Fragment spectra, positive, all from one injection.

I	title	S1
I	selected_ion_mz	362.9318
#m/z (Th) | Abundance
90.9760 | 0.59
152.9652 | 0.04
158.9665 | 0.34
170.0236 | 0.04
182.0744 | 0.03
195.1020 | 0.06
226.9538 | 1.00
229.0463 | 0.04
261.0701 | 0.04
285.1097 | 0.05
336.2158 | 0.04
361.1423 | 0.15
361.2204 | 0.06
Likely salt cluster ion: C2H9O10SNa6+. Estimated probability 0.97. RT 10.1 min.

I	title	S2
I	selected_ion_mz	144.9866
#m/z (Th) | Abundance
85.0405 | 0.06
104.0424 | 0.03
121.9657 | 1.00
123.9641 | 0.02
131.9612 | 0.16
Reads as inorganic or metal-containing ion. Estimated probability 0.80. RT 10.2 min.

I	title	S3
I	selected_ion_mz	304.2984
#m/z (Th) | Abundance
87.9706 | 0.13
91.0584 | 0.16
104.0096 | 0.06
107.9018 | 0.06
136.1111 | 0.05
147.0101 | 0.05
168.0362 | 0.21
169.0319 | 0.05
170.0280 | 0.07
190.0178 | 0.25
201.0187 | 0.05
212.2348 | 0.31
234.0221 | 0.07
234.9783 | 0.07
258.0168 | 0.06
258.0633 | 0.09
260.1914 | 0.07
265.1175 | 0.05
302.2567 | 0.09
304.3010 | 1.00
Best ion formula, uncertain: C21H38N+. RT 10.2 min.

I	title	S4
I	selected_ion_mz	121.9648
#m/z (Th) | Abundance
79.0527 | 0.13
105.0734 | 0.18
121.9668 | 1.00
Reads as inorganic or metal-containing ion. This scan alone may not settle the call. Estimated probability 0.69. RT 10.2 min.

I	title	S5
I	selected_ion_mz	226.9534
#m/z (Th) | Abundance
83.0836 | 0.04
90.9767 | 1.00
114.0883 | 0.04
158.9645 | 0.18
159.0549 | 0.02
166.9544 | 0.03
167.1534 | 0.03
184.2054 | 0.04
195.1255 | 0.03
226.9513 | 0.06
Likely salt cluster ion: C3HO4F3Na3+. Estimated probability 0.97. RT 10.2 min.

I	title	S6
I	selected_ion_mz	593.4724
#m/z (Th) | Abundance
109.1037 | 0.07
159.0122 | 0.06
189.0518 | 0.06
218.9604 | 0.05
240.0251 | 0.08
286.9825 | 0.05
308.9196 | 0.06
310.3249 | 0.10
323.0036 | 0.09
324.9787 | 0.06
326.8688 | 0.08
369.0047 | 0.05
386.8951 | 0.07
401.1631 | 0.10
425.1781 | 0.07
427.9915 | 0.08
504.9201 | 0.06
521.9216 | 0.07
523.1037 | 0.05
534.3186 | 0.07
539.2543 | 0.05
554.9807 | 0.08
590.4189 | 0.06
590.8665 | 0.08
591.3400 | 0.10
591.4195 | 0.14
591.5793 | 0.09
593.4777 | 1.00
Best ion formula, uncertain: C34H66NaO6+. Another ion of the same compound would help confirm this. RT 10.3 min.

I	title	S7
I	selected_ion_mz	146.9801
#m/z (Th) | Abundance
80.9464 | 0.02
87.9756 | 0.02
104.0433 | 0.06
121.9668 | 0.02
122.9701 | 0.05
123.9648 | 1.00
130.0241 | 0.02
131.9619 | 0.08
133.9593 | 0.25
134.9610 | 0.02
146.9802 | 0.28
Reads as inorganic or metal-containing ion. Estimated probability 0.80. RT 10.3 min.

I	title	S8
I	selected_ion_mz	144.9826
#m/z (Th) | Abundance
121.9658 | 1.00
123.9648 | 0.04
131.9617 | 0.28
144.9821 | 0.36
Reads as inorganic or metal-containing ion. Estimated probability 0.80. RT 10.3 min.

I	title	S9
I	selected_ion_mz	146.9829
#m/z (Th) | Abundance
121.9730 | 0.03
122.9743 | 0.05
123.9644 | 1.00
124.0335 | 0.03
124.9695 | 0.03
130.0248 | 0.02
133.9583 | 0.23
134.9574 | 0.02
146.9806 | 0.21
Reads as inorganic or metal-containing ion. Estimated probability 0.80. RT 10.3 min.

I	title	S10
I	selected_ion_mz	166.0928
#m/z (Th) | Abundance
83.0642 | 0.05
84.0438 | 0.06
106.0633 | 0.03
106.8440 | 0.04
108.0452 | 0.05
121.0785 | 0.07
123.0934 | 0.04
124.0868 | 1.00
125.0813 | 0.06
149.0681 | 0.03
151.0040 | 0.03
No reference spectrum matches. No formula scored well. Fragments with one fitting formula: 84.0438 C4H6NO+. RT 10.4 min.

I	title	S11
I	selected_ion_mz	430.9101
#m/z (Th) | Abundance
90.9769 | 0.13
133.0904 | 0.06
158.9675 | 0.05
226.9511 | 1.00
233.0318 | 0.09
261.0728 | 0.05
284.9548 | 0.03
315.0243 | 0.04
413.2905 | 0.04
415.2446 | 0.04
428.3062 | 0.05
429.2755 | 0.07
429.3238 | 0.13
Reads as inorganic or metal-containing ion. Estimated probability 0.80. RT 10.4 min.

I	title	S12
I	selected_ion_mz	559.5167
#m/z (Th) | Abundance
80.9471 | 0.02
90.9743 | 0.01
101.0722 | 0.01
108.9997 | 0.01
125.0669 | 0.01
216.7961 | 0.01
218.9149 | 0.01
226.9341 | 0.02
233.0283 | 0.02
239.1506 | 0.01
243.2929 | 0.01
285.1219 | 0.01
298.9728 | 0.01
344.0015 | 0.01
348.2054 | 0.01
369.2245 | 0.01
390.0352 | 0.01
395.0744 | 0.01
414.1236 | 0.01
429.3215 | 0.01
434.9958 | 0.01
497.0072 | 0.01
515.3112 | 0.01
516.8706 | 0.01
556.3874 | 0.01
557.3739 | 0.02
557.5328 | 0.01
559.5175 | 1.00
Best ion formula, uncertain: C34H68N2NaO2+. Another ion of the same compound would help confirm this. RT 10.5 min.

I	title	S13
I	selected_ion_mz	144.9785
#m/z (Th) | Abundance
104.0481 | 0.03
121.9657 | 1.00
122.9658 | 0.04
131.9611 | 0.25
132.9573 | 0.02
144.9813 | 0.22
Reads as inorganic or metal-containing ion. Estimated probability 0.80. RT 10.5 min.

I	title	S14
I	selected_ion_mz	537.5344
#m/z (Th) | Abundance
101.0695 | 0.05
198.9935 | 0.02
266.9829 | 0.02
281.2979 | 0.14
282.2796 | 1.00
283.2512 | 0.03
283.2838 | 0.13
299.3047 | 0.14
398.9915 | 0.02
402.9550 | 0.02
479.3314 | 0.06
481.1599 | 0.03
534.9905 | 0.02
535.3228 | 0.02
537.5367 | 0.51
[M+H]+ of C34H68N2O2; a weak lead is N-[2-(hexadecanoylamino)ethyl]hexadecanamide, CCCCCCCCCCCCCCCC(=O)NCCNC(=O)CCCCCCCCCCCCCCC or something close to it. Class: Fatty Acyls. Estimated probability 0.69. RT 10.5 min.
Peaks:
  282.2796 C18H36NO+
  299.3047 C18H39N2O+
  537.5367 C34H69N2O2+ (precursor)
Candidates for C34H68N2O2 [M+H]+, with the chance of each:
  N-[2-(hexadecanoylamino)ethyl]hexadecanamide, CCCCCCCCCCCCCCCC(=O)NCCNC(=O)CCCCCCCCCCCCCCC (0.69)
  not listed (0.31)

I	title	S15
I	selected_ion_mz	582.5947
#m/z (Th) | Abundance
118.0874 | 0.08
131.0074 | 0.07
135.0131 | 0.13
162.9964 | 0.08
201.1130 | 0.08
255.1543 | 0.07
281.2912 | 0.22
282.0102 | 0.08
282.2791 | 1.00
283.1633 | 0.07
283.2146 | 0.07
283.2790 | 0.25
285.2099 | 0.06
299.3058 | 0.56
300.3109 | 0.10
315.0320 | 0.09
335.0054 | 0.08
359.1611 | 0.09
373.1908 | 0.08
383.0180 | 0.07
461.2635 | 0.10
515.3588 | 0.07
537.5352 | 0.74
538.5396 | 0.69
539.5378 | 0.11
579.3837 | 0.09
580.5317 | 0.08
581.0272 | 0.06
[M+NH4]+ of C36H72N2O2; a weak lead is N-[2-(hexadecanoylamino)ethyl]octadecanamide, CCCCCCCCCCCCCCCCCC(=O)NCCNC(=O)CCCCCCCCCCCCCCC or something close to it. This scan alone may not settle the call. Estimated probability 0.64. RT 10.5 min.
Peaks:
  282.2791 C18H36NO+
  299.3058 C18H39N2O+
  537.5352 C34H69N2O2+ loss of C2H7N
Candidates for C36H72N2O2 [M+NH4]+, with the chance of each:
  N-[2-(hexadecanoylamino)ethyl]octadecanamide, CCCCCCCCCCCCCCCCCC(=O)NCCNC(=O)CCCCCCCCCCCCCCC (0.64)
  not listed (0.36)

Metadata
Species: Homo sapiens
MS platform: maXis impact HD
Study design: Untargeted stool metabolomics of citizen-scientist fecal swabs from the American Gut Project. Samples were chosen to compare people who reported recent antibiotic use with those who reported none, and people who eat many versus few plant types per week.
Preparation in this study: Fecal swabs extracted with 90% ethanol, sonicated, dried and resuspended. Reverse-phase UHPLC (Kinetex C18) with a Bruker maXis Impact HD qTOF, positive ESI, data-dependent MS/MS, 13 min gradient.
Material: stool (fecal swab)
Method: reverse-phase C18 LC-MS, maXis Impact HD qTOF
Extract: 90% ethanol-water
Title: American Gut Phase 1 - Metabolomics
